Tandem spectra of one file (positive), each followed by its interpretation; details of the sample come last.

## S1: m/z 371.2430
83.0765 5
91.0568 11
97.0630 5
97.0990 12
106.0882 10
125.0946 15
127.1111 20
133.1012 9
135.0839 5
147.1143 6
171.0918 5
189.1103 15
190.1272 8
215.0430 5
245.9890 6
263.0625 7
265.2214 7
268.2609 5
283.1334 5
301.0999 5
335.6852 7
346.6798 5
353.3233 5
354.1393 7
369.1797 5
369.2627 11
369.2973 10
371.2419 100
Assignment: Best ion formula, uncertain: C20H35O6+. A better scan would help confirm this. Retention 319 s.

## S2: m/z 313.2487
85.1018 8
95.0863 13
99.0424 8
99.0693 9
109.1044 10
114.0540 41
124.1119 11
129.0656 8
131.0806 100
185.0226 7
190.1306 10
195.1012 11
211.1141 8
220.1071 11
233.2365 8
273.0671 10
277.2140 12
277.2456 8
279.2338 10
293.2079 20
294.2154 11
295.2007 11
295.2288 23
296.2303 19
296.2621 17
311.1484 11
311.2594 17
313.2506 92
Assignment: Low-mass fragments fit 131.0806 C5H11N2O2+, 129.0656 C5H9N2O2+, 124.1119 C8H14N+, 114.0540 C5H8NO2+. Tentative formulas, best first: C17H33N2O3+ 0.13. Retention 320 s.

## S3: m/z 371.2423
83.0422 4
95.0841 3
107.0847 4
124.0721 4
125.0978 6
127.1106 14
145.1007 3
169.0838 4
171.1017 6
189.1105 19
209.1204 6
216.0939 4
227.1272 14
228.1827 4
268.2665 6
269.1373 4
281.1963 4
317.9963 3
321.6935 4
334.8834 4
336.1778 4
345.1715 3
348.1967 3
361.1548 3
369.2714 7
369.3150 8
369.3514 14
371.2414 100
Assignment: Best ion formula, uncertain: C20H35O6+. A better scan would help confirm this. Retention 320 s.

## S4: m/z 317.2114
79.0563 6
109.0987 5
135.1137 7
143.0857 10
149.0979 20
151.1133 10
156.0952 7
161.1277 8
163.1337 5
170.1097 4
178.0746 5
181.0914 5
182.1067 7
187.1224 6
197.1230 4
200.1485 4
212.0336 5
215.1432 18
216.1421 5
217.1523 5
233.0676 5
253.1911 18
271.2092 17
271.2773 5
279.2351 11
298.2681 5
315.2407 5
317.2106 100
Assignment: Best ion formula, uncertain: C20H29O3+. Retention 320 s.

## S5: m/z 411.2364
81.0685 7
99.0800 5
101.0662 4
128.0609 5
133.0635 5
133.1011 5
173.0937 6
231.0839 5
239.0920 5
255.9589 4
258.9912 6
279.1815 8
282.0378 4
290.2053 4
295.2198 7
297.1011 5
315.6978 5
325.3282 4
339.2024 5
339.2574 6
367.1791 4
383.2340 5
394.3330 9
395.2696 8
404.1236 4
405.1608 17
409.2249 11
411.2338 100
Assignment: Low-mass fragments fit 133.1011 C10H13+, 99.0800 C6H11O+. Retention 321 s.

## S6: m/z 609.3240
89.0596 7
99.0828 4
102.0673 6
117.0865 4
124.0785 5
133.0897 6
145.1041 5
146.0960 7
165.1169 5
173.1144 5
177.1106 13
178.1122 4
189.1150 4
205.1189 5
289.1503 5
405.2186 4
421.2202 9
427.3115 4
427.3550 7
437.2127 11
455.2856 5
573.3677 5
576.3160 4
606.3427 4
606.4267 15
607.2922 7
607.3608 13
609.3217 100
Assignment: Best ion formula, uncertain: C30H50NaO11+. Another ion of the same compound would help confirm this. Retention 322 s.

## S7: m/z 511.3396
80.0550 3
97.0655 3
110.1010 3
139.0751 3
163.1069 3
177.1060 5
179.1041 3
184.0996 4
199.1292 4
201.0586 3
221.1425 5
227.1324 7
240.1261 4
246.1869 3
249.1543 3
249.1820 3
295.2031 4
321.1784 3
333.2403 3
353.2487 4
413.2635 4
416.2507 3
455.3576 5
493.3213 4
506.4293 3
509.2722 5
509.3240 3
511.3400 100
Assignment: Best ion formula, uncertain: C30H48NaO5+. A better scan would help confirm this. Retention 322 s.

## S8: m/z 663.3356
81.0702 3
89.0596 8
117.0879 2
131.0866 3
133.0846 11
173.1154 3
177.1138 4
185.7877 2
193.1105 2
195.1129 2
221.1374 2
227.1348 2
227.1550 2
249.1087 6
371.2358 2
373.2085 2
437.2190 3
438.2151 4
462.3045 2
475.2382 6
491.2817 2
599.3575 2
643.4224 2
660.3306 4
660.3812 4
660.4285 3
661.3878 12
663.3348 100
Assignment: Best ion formula, uncertain: C33H52NaO12+. A better scan would help confirm this. Retention 323 s.

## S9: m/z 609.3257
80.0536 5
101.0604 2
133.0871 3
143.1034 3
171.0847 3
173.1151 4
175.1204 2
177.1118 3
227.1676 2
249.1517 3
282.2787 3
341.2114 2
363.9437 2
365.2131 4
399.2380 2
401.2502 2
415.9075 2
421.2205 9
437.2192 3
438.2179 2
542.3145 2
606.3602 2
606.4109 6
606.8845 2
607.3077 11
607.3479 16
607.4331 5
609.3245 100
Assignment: Best ion formula, uncertain: C30H50NaO11+. Another ion of the same compound would help confirm this. Retention 324 s.

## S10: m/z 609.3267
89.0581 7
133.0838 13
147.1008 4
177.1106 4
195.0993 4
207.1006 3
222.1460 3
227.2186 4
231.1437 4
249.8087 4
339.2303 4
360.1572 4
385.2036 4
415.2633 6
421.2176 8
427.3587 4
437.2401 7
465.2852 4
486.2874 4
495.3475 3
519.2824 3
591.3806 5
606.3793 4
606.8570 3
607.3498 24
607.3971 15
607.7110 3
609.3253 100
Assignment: Best ion formula, uncertain: C30H50NaO11+. Another ion of the same compound would help confirm this. Retention 325 s.

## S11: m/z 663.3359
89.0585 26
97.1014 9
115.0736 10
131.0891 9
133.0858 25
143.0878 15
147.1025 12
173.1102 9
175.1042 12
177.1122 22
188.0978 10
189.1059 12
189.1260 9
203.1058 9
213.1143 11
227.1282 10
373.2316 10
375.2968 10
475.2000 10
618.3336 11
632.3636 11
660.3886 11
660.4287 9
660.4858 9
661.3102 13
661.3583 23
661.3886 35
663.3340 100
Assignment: Best ion formula, uncertain: C33H52NaO12+. A better scan would help confirm this. Retention 325 s.

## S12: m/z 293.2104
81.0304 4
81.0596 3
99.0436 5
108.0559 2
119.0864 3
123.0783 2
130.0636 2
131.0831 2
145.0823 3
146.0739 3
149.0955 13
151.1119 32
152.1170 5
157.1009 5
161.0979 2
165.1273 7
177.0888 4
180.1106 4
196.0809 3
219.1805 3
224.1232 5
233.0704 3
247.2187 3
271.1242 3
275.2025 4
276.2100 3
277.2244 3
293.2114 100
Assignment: Best ion formula, uncertain: C18H29O3+. (p = 0.83). Retention 326 s.
Possible structures for C18H28O3 [M+H]+ (probability): Mueggelone, CCC=CCC1OC1C=CC1CCCCCCCC(=O)O1: 0.14; 12,13(S)-EOTrE, CCC=CCC1OC1=CC=CCCCCCCCC(=O)O: 0.08; C=C(C)C1OOC2(OC1CCC)C1CC3CC(C1)CC2C3: 0.05; other: 0.73
Peaks: 293.2114: precursor; 165.1273: C11H17O+ (C7H12O2 lost); 157.1009: C12H13+ (C6H16O3 lost); 151.1119: C10H15O+ (C8H14O2 lost); 149.0955: C10H13O+ (C8H16O2 lost); 99.0436: C5H7O2+ (C13H22O lost)

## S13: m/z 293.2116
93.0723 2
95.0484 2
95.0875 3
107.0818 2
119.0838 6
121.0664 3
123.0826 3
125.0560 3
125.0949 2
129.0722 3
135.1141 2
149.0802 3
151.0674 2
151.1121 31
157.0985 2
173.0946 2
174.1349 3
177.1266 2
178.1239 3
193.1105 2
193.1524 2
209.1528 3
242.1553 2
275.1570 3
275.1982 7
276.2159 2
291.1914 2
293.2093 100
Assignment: Best ion formula, uncertain: C18H29O3+. (p = 0.68). Retention 327 s.
Possible structures for C18H28O3 [M+H]+ (probability): Mueggelone, CCC=CCC1OC1C=CC1CCCCCCCC(=O)O1: 0.07; CC=CCC(O)C(C)C=C(C)C=C(C)C=C(C)C(=O)OC: 0.06; other: 0.87
Peaks: 293.2093: precursor; 209.1528: C13H21O2+ (C5H8O lost); 177.1266: C12H17O+ (C6H12O2 lost); 151.1121: C10H15O+ (C8H14O2 lost); 125.0949: C8H13O+ (C10H16O2 lost); 95.0484: C6H7O+ (C12H22O2 lost)

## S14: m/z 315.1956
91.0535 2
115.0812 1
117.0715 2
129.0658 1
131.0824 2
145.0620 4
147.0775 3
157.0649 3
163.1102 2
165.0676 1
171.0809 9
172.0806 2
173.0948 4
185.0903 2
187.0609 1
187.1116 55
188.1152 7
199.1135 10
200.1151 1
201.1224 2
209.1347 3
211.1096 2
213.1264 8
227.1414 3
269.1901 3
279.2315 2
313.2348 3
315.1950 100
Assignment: Tentatively CC(C)c1ccc2c(c1)C(=O)CC1C(C)(C(=O)O)CCCC21C or a related isomer (C20H26O3, [M+H]+). A better scan would help confirm this. (p = 0.65). Retention 328 s.
Possible structures for C20H26O3 [M+H]+ (probability): CC(C)c1ccc2c(c1)C(=O)CC1C(C)(C(=O)O)CCCC21C: 0.38; CC(C)c1ccc2c(c1)C(=O)CC1C(C)(OC=O)CCCC21C: 0.05; other: 0.57
Peaks: 315.1950: precursor; 269.1901: C19H25O+ (CH2O2 lost); 213.1264: C15H17O+ (C5H10O2 lost); 187.1116: C13H15O+ (C7H12O2 lost); 173.0948: C12H13O+ (C8H14O2 lost); 171.0809: C12H11O+ (C8H16O2 lost); 157.0649: C11H9O+ (C9H18O2 lost)

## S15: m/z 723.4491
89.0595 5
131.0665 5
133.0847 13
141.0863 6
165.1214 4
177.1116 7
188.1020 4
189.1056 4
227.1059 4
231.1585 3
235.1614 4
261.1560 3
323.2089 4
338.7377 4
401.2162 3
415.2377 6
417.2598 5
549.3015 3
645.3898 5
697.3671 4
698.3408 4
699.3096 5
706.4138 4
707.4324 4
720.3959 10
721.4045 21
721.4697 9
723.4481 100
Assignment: Low-mass fragments fit 89.0595 C4H9O2+. Commonly read as 89.0595 (polyethylene glycol unit), though other structures fit. Retention 328 s.

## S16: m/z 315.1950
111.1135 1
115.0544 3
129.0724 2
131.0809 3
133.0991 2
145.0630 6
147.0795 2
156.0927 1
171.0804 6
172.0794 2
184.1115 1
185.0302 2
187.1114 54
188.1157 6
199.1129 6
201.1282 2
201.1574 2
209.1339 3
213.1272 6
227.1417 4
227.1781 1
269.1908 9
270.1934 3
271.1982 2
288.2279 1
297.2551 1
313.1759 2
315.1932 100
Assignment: Tentatively CC(C)c1ccc2c(c1)C(=O)CC1C(C)(C(=O)O)CCCC21C or a related isomer (C20H26O3, [M+H]+). A better scan would help confirm this. (p = 0.54). Retention 329 s.
Possible structures for C20H26O3 [M+H]+ (probability): CC(C)c1ccc2c(c1)C(=O)CC1C(C)(C(=O)O)CCCC21C: 0.39; CC(C)c1ccc2c(c1)C(=O)CC1C(C)(OC=O)CCCC21C: 0.14; CC(C)c1ccc2c(c1)C(=O)C(O)C1C(C)(C=O)CCCC21C: 0.04; other: 0.43
Peaks: 315.1932: precursor; 227.1417: C16H19O+ (C4H8O2 lost); 213.1272: C15H17O+ (C5H10O2 lost); 187.1114: C13H15O+ (C7H12O2 lost); 171.0804: C12H11O+ (C8H16O2 lost); 115.0544: C9H7+

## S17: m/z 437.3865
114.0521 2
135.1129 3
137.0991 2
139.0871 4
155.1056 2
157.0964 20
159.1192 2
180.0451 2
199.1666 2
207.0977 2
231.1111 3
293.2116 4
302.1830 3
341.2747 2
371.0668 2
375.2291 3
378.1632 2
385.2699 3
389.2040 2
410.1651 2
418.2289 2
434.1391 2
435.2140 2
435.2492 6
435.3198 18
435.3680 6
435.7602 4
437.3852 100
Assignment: Low-mass fragments fit 157.0964 C7H13N2O2+, 135.1129 C5H15N2O2+. Retention 331 s.

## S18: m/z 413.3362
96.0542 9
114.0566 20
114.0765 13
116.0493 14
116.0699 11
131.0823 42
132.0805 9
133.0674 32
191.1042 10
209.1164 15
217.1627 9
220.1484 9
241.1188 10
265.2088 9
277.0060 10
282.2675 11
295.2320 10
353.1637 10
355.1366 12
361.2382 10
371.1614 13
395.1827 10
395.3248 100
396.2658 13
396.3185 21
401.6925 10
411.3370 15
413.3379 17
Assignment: Best ion formula, uncertain: C23H45N2O4+. A better scan would help confirm this. Retention 331 s.

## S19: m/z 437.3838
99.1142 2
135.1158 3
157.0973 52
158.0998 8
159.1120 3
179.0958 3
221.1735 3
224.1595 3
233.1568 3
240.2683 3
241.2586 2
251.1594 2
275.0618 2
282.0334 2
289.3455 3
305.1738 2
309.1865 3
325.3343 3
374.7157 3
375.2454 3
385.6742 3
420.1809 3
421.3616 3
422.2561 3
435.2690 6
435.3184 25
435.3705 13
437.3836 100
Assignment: Low-mass fragments fit 159.1120 C7H15N2O2+, 157.0973 C7H13N2O2+. Retention 332 s.
